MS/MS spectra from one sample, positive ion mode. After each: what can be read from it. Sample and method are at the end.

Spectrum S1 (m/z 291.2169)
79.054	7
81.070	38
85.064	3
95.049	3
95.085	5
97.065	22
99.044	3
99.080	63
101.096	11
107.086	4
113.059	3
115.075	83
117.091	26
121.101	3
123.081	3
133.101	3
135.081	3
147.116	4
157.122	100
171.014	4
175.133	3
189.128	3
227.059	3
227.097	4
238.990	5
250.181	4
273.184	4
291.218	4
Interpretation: C15H31O5+; most likely C15H30O5 as [M+H]+. No structure assigned. tR 9.0 min.
Fragment ions: 79.054 C6H7+; 81.070 C6H9+; 95.085 C7H11+; 97.065 C6H9O+; 99.080 C6H11O+; 101.096 C6H13O+; 115.075 C6H11O2+; 117.091 C6H13O2+; 157.122 C9H17O2+; 291.218 C15H31O5+ precursor

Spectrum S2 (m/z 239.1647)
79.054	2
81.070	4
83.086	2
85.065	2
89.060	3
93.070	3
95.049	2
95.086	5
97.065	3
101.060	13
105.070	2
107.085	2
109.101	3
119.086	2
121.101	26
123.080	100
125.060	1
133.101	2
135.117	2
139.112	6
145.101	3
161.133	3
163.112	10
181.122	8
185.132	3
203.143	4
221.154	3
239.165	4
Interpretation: C14H23O3+; most likely C14H22O3 as [M+H]+. No structure assigned. tR 9.1 min.
Fragment ions: 81.070 C6H9+; 95.086 C7H11+; 101.060 C5H9O2+; 121.101 C9H13+; 123.080 C8H11O+; 139.112 C9H15O+; 163.112 C11H15O+ loss of C3H8O2; 181.122 C11H17O2+ loss of C3H6O; 239.165 C14H23O3+ precursor

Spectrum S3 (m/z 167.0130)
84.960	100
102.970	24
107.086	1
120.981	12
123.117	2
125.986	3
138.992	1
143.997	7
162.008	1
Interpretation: Likely inorganic or metal-containing ion. tR 9.3 min.

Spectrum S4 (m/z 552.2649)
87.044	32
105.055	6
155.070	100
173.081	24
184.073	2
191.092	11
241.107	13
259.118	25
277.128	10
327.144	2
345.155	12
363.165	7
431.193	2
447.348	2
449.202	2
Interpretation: [M+NH4]+ of C24H38O13, probably CC(O)CC(=O)OC(C)CC(=O)OC(C)CC(=O)OC(C)CC(=O)OC(C)CC(=O)OC(C)CC(=O)O. Class: Carboxylic acids and derivatives. tR 9.4 min.
Structure candidates for C24H38O13 [M+NH4]+, most likely first: CC(O)CC(=O)OC(C)CC(=O)OC(C)CC(=O)OC(C)CC(=O)OC(C)CC(=O)OC(C)CC(=O)O 76%; not listed 24%
Fragment ions: 87.044 C4H7O2+; 105.055 C4H9O3+; 155.070 C8H11O3+; 173.081 C8H13O4+; 191.092 C8H15O5+; 241.107 C12H17O5+; 259.118 C12H19O6+; 277.128 C12H21O7+; 345.155 C16H25O8+; 363.165 C16H27O9+

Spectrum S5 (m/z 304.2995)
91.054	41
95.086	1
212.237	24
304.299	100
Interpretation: Tentatively Benzododecinium, CCCCCCCCCCCC[N+](C)(C)Cc1ccccc1 or a related isomer (C21H38N, [M]+). Class: Benzene and substituted derivatives. tR 9.4 min.
Structure candidates for C21H38N [M]+, most likely first: Benzododecinium, CCCCCCCCCCCC[N+](C)(C)Cc1ccccc1 65%; not listed 35%
Fragment ions: 91.054 C7H7+; 212.237 C14H30N+ loss of C7H8; 304.299 C21H38N+ precursor

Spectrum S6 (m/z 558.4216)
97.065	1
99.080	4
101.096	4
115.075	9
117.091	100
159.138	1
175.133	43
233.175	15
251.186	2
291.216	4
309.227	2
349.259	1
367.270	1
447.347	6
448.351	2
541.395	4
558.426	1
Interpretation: Tentatively PPG (9), CC(O)COC(C)COC(C)COC(C)COC(C)COC(C)COC(C)COC(C)COC(C)CO (C27H56O10, [M+NH4]+). tR 9.4 min.
Structure candidates for C27H56O10 [M+NH4]+, most likely first: PPG (9), CC(O)COC(C)COC(C)COC(C)COC(C)COC(C)COC(C)COC(C)COC(C)CO 67%; not listed 33%
Fragment ions: 115.075 C6H11O2+; 117.091 C6H13O2+; 175.133 C9H19O3+; 233.175 C12H25O4+; 541.395 C27H57O10+ loss of NH3; 558.426 C27H60NO10+ precursor

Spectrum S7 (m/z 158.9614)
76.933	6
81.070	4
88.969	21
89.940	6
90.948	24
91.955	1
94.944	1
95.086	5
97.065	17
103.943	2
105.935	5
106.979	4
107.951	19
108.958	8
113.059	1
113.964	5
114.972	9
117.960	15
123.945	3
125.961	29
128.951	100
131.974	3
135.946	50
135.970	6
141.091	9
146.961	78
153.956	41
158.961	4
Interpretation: Likely inorganic or metal-containing ion. tR 9.4 min.

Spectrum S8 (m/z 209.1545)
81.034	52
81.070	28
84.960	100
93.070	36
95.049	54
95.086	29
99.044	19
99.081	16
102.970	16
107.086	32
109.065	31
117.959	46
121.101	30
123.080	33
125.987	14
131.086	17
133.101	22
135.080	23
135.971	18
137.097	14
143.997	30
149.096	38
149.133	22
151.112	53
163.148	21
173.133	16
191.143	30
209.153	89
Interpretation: Composition C13H21O2+; not identified further. tR 9.5 min.
Structure candidates for C13H20O2 [M+H]+, most likely first: CC(=O)C=CC12OC1(C)CCCC2(C)C 14%; not listed 86%
Fragment ions: 81.034 C5H5O+; 81.070 C6H9+; 93.070 C7H9+; 95.049 C6H7O+; 95.086 C7H11+; 99.044 C5H7O2+; 99.081 C6H11O+; 107.086 C8H11+; 109.065 C7H9O+; 121.101 C9H13+ loss of C4H8O2; 123.080 C8H11O+ loss of C5H10O; 131.086 C10H11+ loss of C3H10O2; 133.101 C10H13+ loss of C3H8O2; 135.080 C9H11O+ loss of C4H10O; 137.097 C9H13O+ loss of C4H8O; 149.096 C10H13O+ loss of C3H8O; 149.133 C11H17+ loss of C2H4O2; 151.112 C10H15O+ loss of C3H6O; 163.148 C12H19+ loss of CH2O2; 173.133 C13H17+ loss of 2 H2O; 191.143 C13H19O+ loss of H2O; 209.153 C13H21O2+ precursor

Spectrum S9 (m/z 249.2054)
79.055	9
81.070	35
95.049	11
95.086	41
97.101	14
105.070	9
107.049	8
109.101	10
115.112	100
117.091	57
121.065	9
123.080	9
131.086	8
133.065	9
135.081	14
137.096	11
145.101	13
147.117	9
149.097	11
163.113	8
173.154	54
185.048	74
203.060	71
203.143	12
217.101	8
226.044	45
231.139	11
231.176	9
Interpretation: C13H29O4+; most likely C13H28O4 as [M+H]+. No structure assigned. Class: Organooxygen compounds. A better scan would help confirm this. tR 9.6 min.
Fragment ions: 79.055 C6H7+; 81.070 C6H9+; 95.049 C6H7O+; 95.086 C7H11+; 97.101 C7H13+; 105.070 C8H9+; 109.101 C8H13+; 115.112 C7H15O+; 117.091 C6H13O2+; 123.080 C8H11O+; 147.117 C11H15+; 173.154 C10H21O2+ loss of C3H8O2

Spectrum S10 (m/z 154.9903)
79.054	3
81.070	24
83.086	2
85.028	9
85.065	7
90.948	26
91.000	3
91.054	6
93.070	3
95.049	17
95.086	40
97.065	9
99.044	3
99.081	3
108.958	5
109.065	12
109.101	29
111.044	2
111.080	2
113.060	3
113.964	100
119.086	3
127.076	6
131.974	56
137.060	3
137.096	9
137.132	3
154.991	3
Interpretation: Reads as iron adduct ion (FeC4H7N2O+). tR 9.8 min.

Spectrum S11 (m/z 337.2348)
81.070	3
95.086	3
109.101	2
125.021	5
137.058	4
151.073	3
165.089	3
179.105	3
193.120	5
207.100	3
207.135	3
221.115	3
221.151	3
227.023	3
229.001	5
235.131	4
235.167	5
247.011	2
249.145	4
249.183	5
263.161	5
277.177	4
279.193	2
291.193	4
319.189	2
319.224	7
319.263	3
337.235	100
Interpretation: Tentative composition C20H33O4+. A better scan would help confirm this. tR 9.8 min.

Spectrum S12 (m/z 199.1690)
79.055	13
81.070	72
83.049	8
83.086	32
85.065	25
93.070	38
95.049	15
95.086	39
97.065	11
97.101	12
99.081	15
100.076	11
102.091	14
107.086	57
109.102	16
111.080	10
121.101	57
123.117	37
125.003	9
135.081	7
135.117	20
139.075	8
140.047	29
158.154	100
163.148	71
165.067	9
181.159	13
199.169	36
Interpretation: C12H23O2+; most likely C12H22O2 as [M+H]+. No structure assigned. tR 9.9 min.
Fragment ions: 79.055 C6H7+; 81.070 C6H9+; 83.049 C5H7O+; 83.086 C6H11+; 85.065 C5H9O+; 93.070 C7H9+; 95.049 C6H7O+; 95.086 C7H11+; 97.065 C6H9O+; 97.101 C7H13+; 99.081 C6H11O+; 107.086 C8H11+ loss of C4H12O2; 109.102 C8H13+ loss of C4H10O2; 111.080 C7H11O+ loss of C5H12O; 121.101 C9H13+ loss of C3H10O2; 123.117 C9H15+ loss of C3H8O2; 135.117 C10H15+ loss of C2H8O2; 163.148 C12H19+ loss of 2 H2O; 181.159 C12H21O+ loss of H2O; 199.169 C12H23O2+ precursor

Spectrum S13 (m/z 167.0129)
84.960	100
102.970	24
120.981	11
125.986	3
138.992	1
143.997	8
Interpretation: Likely inorganic or metal-containing ion. tR 9.9 min.

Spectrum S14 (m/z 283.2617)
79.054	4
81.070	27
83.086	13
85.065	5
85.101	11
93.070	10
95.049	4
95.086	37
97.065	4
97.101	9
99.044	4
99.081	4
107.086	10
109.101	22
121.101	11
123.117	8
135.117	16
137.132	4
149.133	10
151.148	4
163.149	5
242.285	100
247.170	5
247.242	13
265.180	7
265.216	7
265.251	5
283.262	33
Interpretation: C18H35O2+; most likely C18H34O2 as [M+H]+. No structure assigned. tR 10.0 min.
Fragment ions: 81.070 C6H9+; 83.086 C6H11+; 85.065 C5H9O+; 85.101 C6H13+; 93.070 C7H9+; 95.049 C6H7O+; 95.086 C7H11+; 97.101 C7H13+; 107.086 C8H11+; 109.101 C8H13+; 121.101 C9H13+; 123.117 C9H15+; 135.117 C10H15+; 149.133 C11H17+; 151.148 C11H19+; 247.242 C18H31+ loss of 2 H2O; 265.251 C18H33O+ loss of H2O; 283.262 C18H35O2+ precursor

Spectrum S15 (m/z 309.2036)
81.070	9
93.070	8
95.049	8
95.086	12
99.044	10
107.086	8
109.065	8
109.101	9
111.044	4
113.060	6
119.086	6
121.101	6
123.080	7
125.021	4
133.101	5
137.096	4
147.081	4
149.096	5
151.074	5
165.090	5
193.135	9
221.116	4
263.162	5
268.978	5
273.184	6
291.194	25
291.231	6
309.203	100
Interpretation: Composition C18H29O4+; not identified further. A better scan would help confirm this. tR 10.0 min.
Fragment ions: 81.070 C6H9+; 93.070 C7H9+; 95.049 C6H7O+; 95.086 C7H11+; 99.044 C5H7O2+; 107.086 C8H11+; 109.065 C7H9O+; 109.101 C8H13+; 111.044 C6H7O2+; 113.060 C6H9O2+; 119.086 C9H11+; 121.101 C9H13+; 123.080 C8H11O+; 133.101 C10H13+; 137.096 C9H13O+; 147.081 C10H11O+; 149.096 C10H13O+; 165.090 C10H13O2+; 221.116 C13H17O3+ loss of C5H12O; 273.184 C18H25O2+ loss of 2 H2O; 291.194 C18H27O3+ loss of H2O; 309.203 C18H29O4+ precursor

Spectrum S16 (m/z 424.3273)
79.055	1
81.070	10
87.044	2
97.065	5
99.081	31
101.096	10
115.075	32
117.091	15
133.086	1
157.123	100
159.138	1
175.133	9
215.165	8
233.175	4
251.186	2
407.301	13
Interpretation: Tentatively C=CCOCC(C)OCC(C)OCC(C)OCC(C)OCC(C)OCC(C)O (C21H42O7, [M+NH4]+). tR 10.0 min.
Structure candidates for C21H42O7 [M+NH4]+, most likely first: C=CCOCC(C)OCC(C)OCC(C)OCC(C)OCC(C)OCC(C)O 63%; not listed 37%
Fragment ions: 81.070 C6H9+; 97.065 C6H9O+; 99.081 C6H11O+; 101.096 C6H13O+; 115.075 C6H11O2+; 117.091 C6H13O2+; 157.123 C9H17O2+; 175.133 C9H19O3+; 215.165 C12H23O3+; 407.301 C21H43O7+ loss of NH3

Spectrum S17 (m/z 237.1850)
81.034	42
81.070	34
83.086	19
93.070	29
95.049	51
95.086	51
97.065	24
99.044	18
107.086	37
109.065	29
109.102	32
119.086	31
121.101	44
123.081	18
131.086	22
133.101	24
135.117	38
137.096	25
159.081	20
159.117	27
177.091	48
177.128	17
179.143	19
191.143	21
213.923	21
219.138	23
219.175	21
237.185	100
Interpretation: C15H25O2+; most likely C15H24O2 as [M+H]+. No structure assigned. tR 10.1 min.
Fragment ions: 81.034 C5H5O+; 81.070 C6H9+; 83.086 C6H11+; 93.070 C7H9+; 95.049 C6H7O+; 95.086 C7H11+; 97.065 C6H9O+; 99.044 C5H7O2+; 107.086 C8H11+; 109.065 C7H9O+; 109.102 C8H13+; 119.086 C9H11+; 121.101 C9H13+; 123.081 C8H11O+; 133.101 C10H13+; 135.117 C10H15+; 137.096 C9H13O+; 159.117 C12H15+ loss of C3H10O2; 177.128 C12H17O+ loss of C3H8O; 179.143 C12H19O+ loss of C3H6O; 191.143 C13H19O+ loss of C2H6O; 219.175 C15H23O+ loss of H2O; 237.185 C15H25O2+ precursor

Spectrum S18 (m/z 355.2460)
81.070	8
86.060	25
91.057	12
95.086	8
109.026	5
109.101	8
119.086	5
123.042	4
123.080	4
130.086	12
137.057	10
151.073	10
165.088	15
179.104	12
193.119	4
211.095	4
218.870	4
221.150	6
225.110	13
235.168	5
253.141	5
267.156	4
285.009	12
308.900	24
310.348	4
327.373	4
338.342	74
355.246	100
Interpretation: Composition C20H35O5+; not identified further. A better scan would help confirm this. Some main peaks are unassigned, so the spectrum may be mixed. tR 10.1 min.

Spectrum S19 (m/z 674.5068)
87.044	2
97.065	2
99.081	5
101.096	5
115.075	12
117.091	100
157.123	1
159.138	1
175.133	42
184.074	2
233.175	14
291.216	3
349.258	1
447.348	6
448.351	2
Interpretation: [M+NH4]+ of C33H68O12, probably PPG (11), CC(O)COC(C)COC(C)COC(C)COC(C)COC(C)COC(C)COC(C)COC(C)COC(C)COC(C)CO. Class: Organooxygen compounds. tR 10.1 min.
Structure candidates for C33H68O12 [M+NH4]+, most likely first: PPG (11), CC(O)COC(C)COC(C)COC(C)COC(C)COC(C)COC(C)COC(C)COC(C)COC(C)COC(C)CO 71%; not listed 29%
Fragment ions: 99.081 C6H11O+; 101.096 C6H13O+; 115.075 C6H11O2+; 117.091 C6H13O2+; 175.133 C9H19O3+; 233.175 C12H25O4+

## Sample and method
This injection: blank or medium control
